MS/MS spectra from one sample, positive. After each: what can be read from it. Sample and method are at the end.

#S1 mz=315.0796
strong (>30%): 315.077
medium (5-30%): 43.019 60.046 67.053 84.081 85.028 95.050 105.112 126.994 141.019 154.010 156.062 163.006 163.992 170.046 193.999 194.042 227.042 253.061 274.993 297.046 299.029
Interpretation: By mass alone: 141.019 C6H5O4+, 85.028 C4H5O2+, 84.081 C5H10N+. Often a marker: 84.081 (lysine or pipecolate immonium); isomers are possible. No confident formula. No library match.

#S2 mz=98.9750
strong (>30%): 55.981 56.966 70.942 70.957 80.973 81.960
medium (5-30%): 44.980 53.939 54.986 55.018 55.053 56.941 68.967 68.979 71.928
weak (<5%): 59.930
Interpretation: Likely inorganic or metal-containing ion. (p = 0.80).

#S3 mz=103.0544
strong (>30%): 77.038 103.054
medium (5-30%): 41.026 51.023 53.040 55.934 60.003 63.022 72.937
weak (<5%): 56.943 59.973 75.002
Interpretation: Tentative composition C8H7+. This spectrum alone may not be enough to confirm it. (p = 0.60).
Peak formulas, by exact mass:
51.023: C4H3+ loss of C4H4
63.022: C5H3+ loss of C3H4
77.038: C6H5+ loss of C2H2
103.054: C8H7+ (precursor)

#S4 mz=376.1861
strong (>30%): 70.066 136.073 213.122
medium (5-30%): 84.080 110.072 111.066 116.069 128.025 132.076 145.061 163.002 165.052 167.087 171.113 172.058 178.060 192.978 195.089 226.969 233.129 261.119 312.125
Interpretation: Tentative composition C19H26N3O5+. (p = 0.60).
Peak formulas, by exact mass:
70.066: C4H8N+
84.080: C5H10N+
132.076: C4H10N3O2+
145.061: C5H9N2O3+
171.113: C8H15N2O2+
178.060: C8H8N3O2+ loss of C11H18O3
195.089: C10H13NO3+•
213.122: C10H17N2O3+ loss of C9H9NO2
233.129: C13H17N2O2+ loss of C6H9NO3
Possible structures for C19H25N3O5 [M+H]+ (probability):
Tyr-Pro-Pro, NC(Cc1ccc(O)cc1)C(=O)N1CCCC1C(=O)N1CCCC1C(=O)O (38%)
Pro-Tyr-Pro, O=C(NC(Cc1ccc(O)cc1)C(=O)N1CCCC1C(=O)O)C1CCCN1 (4%)
other (58%)

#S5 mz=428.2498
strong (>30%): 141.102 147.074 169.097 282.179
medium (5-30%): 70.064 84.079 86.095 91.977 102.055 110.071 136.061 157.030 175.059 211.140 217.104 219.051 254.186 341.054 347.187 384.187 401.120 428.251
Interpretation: By mass alone: 102.055 C4H8NO2+, 86.095 C5H12N+. No confident formula. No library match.

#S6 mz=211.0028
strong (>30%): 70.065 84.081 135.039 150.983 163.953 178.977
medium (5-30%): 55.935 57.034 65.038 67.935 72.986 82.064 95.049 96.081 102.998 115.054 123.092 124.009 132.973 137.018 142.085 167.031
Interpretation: Tentative composition C6H9Cl2N2O2+.

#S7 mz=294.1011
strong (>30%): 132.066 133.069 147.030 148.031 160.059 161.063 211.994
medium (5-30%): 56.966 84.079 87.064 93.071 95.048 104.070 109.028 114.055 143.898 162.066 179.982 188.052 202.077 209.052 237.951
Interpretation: By mass alone: 132.066 C5H10NO3+, 114.055 C5H8NO2+, 104.070 C4H10NO2+. No confident formula. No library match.

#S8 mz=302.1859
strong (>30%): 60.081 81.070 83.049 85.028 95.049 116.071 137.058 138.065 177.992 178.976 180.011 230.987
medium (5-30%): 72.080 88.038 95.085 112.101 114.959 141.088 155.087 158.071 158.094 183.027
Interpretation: By mass alone: 116.071 C5H10NO2+, 95.085 C7H11+, 95.049 C6H7O+, 85.028 C4H5O2+, 81.070 C6H9+, 72.080 C4H10N+, 60.081 C3H10N+. Often a marker: 85.028 (the acylcarnitine marker); isomers are possible. No confident formula. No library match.

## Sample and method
Organism or sample type: Homo sapiens
Mass spectrometer: 6545 Q-TOF LC/MS
Dataset: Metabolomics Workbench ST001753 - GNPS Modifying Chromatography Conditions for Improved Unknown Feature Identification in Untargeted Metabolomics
